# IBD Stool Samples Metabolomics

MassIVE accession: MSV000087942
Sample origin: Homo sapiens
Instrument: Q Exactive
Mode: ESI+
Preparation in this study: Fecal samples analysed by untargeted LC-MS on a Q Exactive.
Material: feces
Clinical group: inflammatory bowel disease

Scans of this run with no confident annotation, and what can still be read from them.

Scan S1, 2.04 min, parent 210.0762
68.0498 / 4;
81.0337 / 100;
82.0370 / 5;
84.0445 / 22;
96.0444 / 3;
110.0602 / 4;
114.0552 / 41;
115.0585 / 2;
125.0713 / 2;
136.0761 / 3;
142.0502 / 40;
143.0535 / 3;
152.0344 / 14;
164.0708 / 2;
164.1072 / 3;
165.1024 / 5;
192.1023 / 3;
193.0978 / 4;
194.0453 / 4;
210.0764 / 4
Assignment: Tentatively 1-(furan-2-ylmethyl)-5-oxopyrrolidine-2-carboxylic acid, O=C(O)C1CCC(=O)N1Cc1ccco1 (C10H11NO4, [M+H]+). Likely class: Carboxylic acids and derivatives. Confidence 0.63.
Assigned peaks: m/z 68.0498 C4H6N+ (loss of C6H6O4); m/z 81.0337 C5H5O+ (loss of C5H7NO3); m/z 84.0445 C4H6NO+ (loss of C6H6O3); m/z 114.0552 C5H8NO2+ (loss of C5H4O2); m/z 142.0502 C6H8NO3+ (loss of C4H4O); m/z 152.0344 C7H6NO3+ (loss of C3H6O); m/z 210.0764 C10H12NO4+ (precursor)
Chance of each structure for C10H11NO4 [M+H]+: 0.63 1-(furan-2-ylmethyl)-5-oxopyrrolidine-2-carboxylic acid, O=C(O)C1CCC(=O)N1Cc1ccco1; 0.06 1-(2-furylmethyl)-5-oxopyrrolidine-3-carboxylic acid, O=C(O)C1CC(=O)N(Cc2ccco2)C1; 0.03 5-oxo-1-(2H-pyran-2-yl)pyrrolidine-2-carboxylic acid, O=C(O)C1CCC(=O)N1C1C=CC=CO1; 0.28 something else

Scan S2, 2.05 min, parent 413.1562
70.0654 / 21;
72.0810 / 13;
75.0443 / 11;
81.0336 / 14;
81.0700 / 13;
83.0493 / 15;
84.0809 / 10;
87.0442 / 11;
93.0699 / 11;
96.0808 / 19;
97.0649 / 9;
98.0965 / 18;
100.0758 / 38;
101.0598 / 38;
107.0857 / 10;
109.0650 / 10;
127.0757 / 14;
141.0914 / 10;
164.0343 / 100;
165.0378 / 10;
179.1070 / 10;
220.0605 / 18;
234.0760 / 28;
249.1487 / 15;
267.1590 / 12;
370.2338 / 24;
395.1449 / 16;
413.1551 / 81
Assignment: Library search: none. Candidate ion formulas, none certain: C18H25N2O9+ 0.63; C19H29N2O4S2+ 0.09. The first would be C18H24N2O9 as [M+H]+. If C18H25N2O9+: fragment formulas: 395.1449 C18H23N2O8+, 267.1590 C15H23O4+, 249.1487 C15H21O3+, 234.0760 C12H12NO4+, 220.0605 C11H10NO4+, 179.1070 C11H15O2+, 164.0343 C8H6NO3+, 141.0914 C8H13O2+, 127.0757 C7H11O2+, 109.0650 C7H9O+, 107.0857 C8H11+, 101.0598 C5H9O2+, 100.0758 C5H10NO+, 98.0965 C6H12N+, 97.0649 C6H9O+, 96.0808 C6H10N+, 93.0699 C7H9+, 87.0442 C4H7O2+, 84.0809 C5H10N+, 83.0493 C5H7O+, 81.0700 C6H9+, 81.0336 C5H5O+, 75.0443 C3H7O2+, 72.0810 C4H10N+, 70.0654 C4H8N+.

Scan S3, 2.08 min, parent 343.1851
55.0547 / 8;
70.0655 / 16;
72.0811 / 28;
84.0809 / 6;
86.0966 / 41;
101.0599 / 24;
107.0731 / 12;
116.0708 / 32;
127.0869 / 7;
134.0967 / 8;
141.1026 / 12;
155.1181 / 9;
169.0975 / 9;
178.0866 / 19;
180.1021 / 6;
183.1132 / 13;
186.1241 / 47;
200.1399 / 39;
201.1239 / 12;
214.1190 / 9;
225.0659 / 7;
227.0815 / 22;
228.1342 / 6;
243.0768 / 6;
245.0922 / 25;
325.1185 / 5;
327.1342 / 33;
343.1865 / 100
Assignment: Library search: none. No confident formula. Fragments with one fitting formula: 169.0975 C8H13N2O2+, 155.1181 C8H15N2O+, 141.1026 C7H13N2O+, 134.0967 C9H12N+, 127.0869 C6H11N2O+, 116.0708 C5H10NO2+, 101.0599 C5H9O2+, 86.0966 C5H12N+, 84.0809 C5H10N+, 72.0811 C4H10N+, 70.0655 C4H8N+, 55.0547 C4H7+. Commonly read as 86.0966 (leucine or isoleucine immonium), 70.0655 (proline immonium), though other structures fit.

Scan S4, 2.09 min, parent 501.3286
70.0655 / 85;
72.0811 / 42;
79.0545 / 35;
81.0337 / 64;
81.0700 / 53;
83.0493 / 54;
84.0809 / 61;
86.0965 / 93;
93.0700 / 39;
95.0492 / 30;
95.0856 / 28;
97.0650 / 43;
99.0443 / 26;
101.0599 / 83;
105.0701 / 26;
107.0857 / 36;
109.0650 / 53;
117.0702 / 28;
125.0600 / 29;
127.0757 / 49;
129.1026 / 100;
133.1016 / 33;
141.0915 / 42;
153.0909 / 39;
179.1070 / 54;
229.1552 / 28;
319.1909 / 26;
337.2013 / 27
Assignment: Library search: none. Candidate ion formulas, none certain: C24H45N4O7+ 0.37. Fragments with one fitting formula: 141.0915 C8H13O2+, 133.1016 C10H13+, 129.1026 C6H13N2O+, 127.0757 C7H11O2+, 125.0600 C7H9O2+, 117.0702 C9H9+, 109.0650 C7H9O+, 107.0857 C8H11+, 105.0701 C8H9+, 101.0599 C5H9O2+, 99.0443 C5H7O2+, 97.0650 C6H9O+, 95.0856 C7H11+, 95.0492 C6H7O+, 93.0700 C7H9+, 86.0965 C5H12N+, 84.0809 C5H10N+, 83.0493 C5H7O+, 81.0700 C6H9+, 81.0337 C5H5O+, 79.0545 C6H7+, 72.0811 C4H10N+, 70.0655 C4H8N+. Commonly read as 86.0965 (leucine or isoleucine immonium), 84.0809 (lysine or pipecolate immonium), 70.0655 (proline immonium), though other structures fit.

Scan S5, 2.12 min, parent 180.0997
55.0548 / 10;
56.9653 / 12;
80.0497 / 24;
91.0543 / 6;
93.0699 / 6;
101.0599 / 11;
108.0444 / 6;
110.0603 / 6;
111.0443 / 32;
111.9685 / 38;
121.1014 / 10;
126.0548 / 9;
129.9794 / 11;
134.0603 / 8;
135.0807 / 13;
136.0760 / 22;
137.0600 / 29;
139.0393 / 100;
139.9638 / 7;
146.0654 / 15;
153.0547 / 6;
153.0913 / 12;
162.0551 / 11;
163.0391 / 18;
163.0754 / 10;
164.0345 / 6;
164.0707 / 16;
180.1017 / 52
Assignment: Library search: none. No confident formula. Fragments with one fitting formula: 136.0760 C8H10NO+, 110.0603 C6H8NO+, 108.0444 C6H6NO+, 101.0599 C5H9O2+, 55.0548 C4H7+. Commonly read as 136.0760 (tyrosine immonium), though other structures fit.

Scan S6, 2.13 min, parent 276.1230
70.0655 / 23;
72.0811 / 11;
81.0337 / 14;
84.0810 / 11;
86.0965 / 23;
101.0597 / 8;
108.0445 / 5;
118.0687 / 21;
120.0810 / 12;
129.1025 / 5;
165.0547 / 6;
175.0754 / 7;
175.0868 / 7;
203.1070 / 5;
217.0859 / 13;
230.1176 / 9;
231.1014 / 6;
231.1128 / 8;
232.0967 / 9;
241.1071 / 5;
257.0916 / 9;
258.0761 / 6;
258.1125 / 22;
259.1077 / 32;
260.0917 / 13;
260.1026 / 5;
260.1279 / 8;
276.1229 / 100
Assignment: Best ion formula, uncertain: C15H18NO4+. Confidence 0.86.
Assigned peaks: m/z 70.0655 C4H8N+; m/z 72.0811 C4H10N+; m/z 81.0337 C5H5O+ (loss of C10H13NO3); m/z 84.0810 C5H10N+ (loss of C10H8O4); m/z 86.0965 C5H12N+ (loss of C10H6O4); m/z 101.0597 C5H9O2+ (loss of C10H9NO2); m/z 108.0445 C6H6NO+ (loss of C9H12O3); m/z 120.0810 C8H10N+ (loss of C7H8O4); m/z 165.0547 C9H9O3+ (loss of C6H9NO); m/z 175.0754 C11H11O2+ (loss of C4H7NO2); m/z 203.1070 C13H15O2+ (loss of C2H3NO2); m/z 217.0859 C13H13O3+ (loss of C2H5NO); m/z 230.1176 C14H16NO2+ (loss of CH2O2); m/z 231.1014 C14H15O3+ (loss of CH3NO); m/z 232.0967 C13H14NO3+ (loss of C2H4O); m/z 258.1125 C15H16NO3+ (loss of H2O); m/z 260.0917 C14H14NO4+ (loss of CH4); m/z 276.1229 C15H18NO4+ (precursor)

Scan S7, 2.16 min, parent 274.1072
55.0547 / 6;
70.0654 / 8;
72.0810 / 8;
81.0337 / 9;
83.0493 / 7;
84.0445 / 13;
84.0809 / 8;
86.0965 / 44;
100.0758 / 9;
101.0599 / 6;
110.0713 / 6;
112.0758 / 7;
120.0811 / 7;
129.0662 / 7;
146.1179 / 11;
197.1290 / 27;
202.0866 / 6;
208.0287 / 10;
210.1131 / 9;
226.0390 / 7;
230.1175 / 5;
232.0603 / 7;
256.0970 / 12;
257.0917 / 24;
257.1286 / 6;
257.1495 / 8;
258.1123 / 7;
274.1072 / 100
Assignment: Best ion formula, uncertain: C15H16NO4+. This scan alone may not settle the call.

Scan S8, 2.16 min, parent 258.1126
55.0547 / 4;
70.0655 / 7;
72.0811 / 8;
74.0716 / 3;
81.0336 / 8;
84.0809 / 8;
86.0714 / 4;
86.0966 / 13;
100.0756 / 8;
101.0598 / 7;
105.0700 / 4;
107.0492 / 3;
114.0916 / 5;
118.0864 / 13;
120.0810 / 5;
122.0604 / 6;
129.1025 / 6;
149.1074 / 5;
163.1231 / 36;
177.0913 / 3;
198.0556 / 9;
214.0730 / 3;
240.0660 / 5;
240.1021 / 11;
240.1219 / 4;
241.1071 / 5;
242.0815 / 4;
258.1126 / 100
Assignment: Best ion formula, uncertain: C15H16NO3+.

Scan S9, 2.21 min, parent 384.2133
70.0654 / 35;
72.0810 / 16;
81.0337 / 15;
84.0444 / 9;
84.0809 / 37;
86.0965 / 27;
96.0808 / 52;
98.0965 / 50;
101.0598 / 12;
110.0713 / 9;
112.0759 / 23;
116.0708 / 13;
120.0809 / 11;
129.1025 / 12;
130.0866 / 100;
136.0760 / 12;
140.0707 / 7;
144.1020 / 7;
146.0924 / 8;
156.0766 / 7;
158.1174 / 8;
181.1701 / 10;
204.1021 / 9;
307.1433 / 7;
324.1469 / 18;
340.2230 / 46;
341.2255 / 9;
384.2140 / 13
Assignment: Best ion formula, uncertain: C18H30N3O6+. This ion alone may not settle the call. Confidence 0.86.
Assigned peaks: m/z 70.0654 C4H8N+; m/z 72.0810 C4H10N+; m/z 81.0337 C5H5O+; m/z 84.0444 C4H6NO+; m/z 84.0809 C5H10N+; m/z 86.0965 C5H12N+; m/z 96.0808 C6H10N+; m/z 98.0965 C6H12N+; m/z 101.0598 C5H9O2+; m/z 110.0713 C5H8N3+; m/z 112.0759 C6H10NO+; m/z 116.0708 C5H10NO2+; m/z 120.0809 C8H10N+; m/z 129.1025 C6H13N2O+; m/z 130.0866 C6H12NO2+; m/z 136.0760 C8H10NO+; m/z 140.0707 C7H10NO2+; m/z 144.1020 C7H14NO2+; m/z 146.0924 C5H12N3O2+; m/z 156.0766 C6H10N3O2+; m/z 158.1174 C8H16NO2+; m/z 181.1701 C11H21N2+; m/z 204.1021 C12H14NO2+ (loss of C6H16N2O4); m/z 340.2230 C17H30N3O4+ (loss of CO2); m/z 384.2140 C18H30N3O6+ (precursor)

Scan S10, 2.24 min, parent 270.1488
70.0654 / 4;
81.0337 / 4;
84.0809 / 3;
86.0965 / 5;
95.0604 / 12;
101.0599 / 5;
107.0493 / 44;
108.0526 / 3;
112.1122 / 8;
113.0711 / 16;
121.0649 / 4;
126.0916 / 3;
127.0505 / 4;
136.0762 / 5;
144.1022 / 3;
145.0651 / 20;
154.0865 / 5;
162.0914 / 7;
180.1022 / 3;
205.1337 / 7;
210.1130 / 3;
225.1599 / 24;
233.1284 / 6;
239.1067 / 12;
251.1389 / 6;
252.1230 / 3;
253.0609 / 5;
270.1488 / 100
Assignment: Best ion formula, uncertain: C17H20NO2+. Confidence 0.85.
Assigned peaks: m/z 70.0654 C4H8N+; m/z 81.0337 C5H5O+ (loss of C12H15NO); m/z 84.0809 C5H10N+ (loss of C12H10O2); m/z 86.0965 C5H12N+ (loss of C12H8O2); m/z 101.0599 C5H9O2+ (loss of C12H11N); m/z 107.0493 C7H7O+ (loss of C10H13NO); m/z 112.1122 C7H14N+ (loss of C10H6O2); m/z 121.0649 C8H9O+ (loss of C9H11NO); m/z 126.0916 C7H12NO+ (loss of C10H8O); m/z 136.0762 C8H10NO+ (loss of C9H10O); m/z 144.1022 C7H14NO2+ (loss of C10H6); m/z 145.0651 C10H9O+ (loss of C7H11NO); m/z 154.0865 C8H12NO2+ (loss of C9H8); m/z 162.0914 C10H12NO+ (loss of C7H8O); m/z 180.1022 C10H14NO2+ (loss of C7H6); m/z 239.1067 C16H15O2+ (loss of CH5N); m/z 270.1488 C17H20NO2+ (precursor)

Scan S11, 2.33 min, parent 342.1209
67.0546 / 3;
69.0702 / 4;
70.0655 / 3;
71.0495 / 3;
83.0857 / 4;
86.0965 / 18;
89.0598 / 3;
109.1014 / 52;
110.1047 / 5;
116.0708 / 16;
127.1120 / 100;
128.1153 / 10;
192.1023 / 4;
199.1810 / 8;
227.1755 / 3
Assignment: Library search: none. Candidate ion formulas, none certain: C12H24NO8S+ 0.10. Fragments with one fitting formula: 127.1120 C8H15O+, 116.0708 C5H10NO2+, 109.1014 C8H13+, 86.0965 C5H12N+. Commonly read as 86.0965 (leucine or isoleucine immonium), though other structures fit.

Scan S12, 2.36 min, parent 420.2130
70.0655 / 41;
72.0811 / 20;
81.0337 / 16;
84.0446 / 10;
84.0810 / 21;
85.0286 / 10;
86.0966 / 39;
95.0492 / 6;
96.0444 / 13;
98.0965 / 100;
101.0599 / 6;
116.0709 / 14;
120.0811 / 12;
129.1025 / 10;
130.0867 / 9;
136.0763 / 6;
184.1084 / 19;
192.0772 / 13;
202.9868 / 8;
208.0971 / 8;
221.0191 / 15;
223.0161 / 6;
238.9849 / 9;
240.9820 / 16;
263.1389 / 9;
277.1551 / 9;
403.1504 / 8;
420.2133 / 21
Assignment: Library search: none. Candidate ion formulas, none certain: C21H30N3O6+ 0.58. The first would be C21H29N3O6 as [M+H]+. If C21H30N3O6+: assigned ions: 277.1551 C15H21N2O3+, 263.1389 C14H19N2O3+, 221.0191 C9H5N2O5+, 208.0971 C11H14NO3+, 192.0772 C9H10N3O2+, 184.1084 C8H14N3O2+, 136.0763 C8H10NO+, 130.0867 C6H12NO2+, 129.1025 C6H13N2O+, 120.0811 C8H10N+, 116.0709 C5H10NO2+, 101.0599 C5H9O2+, 98.0965 C6H12N+, 96.0444 C5H6NO+, 95.0492 C6H7O+, 86.0966 C5H12N+, 85.0286 C4H5O2+, 84.0810 C5H10N+, 84.0446 C4H6NO+, 81.0337 C5H5O+, 72.0811 C4H10N+, 70.0655 C4H8N+.

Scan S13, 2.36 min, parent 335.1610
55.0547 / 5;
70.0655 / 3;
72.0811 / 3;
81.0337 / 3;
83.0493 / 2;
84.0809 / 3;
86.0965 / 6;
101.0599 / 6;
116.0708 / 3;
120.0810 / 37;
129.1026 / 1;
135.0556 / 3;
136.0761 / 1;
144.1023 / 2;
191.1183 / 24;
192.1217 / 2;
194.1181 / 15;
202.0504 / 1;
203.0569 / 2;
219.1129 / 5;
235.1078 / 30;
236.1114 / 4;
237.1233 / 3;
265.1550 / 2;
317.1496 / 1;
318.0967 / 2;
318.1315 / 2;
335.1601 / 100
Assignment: Best ion formula, uncertain: C17H23N2O5+. Likely class: Carboxylic acids and derivatives. Confidence 0.86.
Assigned peaks: m/z 55.0547 C4H7+; m/z 70.0655 C4H8N+; m/z 72.0811 C4H10N+; m/z 81.0337 C5H5O+; m/z 83.0493 C5H7O+; m/z 84.0809 C5H10N+; m/z 86.0965 C5H12N+; m/z 101.0599 C5H9O2+; m/z 116.0708 C5H10NO2+; m/z 120.0810 C8H10N+; m/z 135.0556 C7H7N2O+; m/z 144.1023 C7H14NO2+ (loss of C10H9NO3); m/z 191.1183 C11H15N2O+ (loss of C6H8O4); m/z 194.1181 C11H16NO2+ (loss of C6H7NO3); m/z 219.1129 C12H15N2O2+ (loss of C5H8O3); m/z 235.1078 C12H15N2O3+ (loss of C5H8O2); m/z 237.1233 C12H17N2O3+ (loss of C5H6O2); m/z 265.1550 C14H21N2O3+ (loss of C3H2O2); m/z 335.1601 C17H23N2O5+ (precursor)

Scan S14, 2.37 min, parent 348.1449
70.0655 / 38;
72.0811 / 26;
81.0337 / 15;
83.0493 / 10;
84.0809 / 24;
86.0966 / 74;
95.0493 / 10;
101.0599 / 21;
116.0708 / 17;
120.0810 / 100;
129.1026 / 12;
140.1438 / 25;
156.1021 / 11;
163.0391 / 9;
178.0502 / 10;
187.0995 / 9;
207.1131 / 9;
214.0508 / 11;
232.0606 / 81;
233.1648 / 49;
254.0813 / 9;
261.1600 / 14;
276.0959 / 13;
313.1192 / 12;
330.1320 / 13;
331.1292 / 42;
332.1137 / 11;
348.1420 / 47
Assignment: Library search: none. Candidate ion formulas, none certain: C18H22NO6+ 0.83. The first would be C18H21NO6 as [M+H]+. If C18H22NO6+: fragments: 332.1137 C17H18NO6+, 254.0813 C15H12NO3+, 232.0606 C12H10NO4+, 214.0508 C12H8NO3+, 178.0502 C9H8NO3+, 163.0391 C9H7O3+, 156.1021 C8H14NO2+, 120.0810 C8H10N+, 116.0708 C5H10NO2+, 101.0599 C5H9O2+, 95.0493 C6H7O+, 86.0966 C5H12N+, 84.0809 C5H10N+, 83.0493 C5H7O+, 81.0337 C5H5O+, 72.0811 C4H10N+, 70.0655 C4H8N+.

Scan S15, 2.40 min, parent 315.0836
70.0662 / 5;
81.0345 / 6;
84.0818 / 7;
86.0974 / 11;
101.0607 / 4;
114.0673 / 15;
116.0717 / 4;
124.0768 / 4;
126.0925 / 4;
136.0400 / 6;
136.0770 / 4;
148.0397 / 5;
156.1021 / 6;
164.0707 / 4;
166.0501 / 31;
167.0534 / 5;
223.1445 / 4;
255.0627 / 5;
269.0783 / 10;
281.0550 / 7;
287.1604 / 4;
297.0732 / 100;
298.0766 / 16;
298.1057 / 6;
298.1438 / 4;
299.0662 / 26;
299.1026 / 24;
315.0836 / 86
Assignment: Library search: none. Candidate ion formulas, none certain: C13H19N2O3S2+ 0.16. Precursor loses H2O to 297.0732. Fragments with one fitting formula: 156.1021 C8H14NO2+.
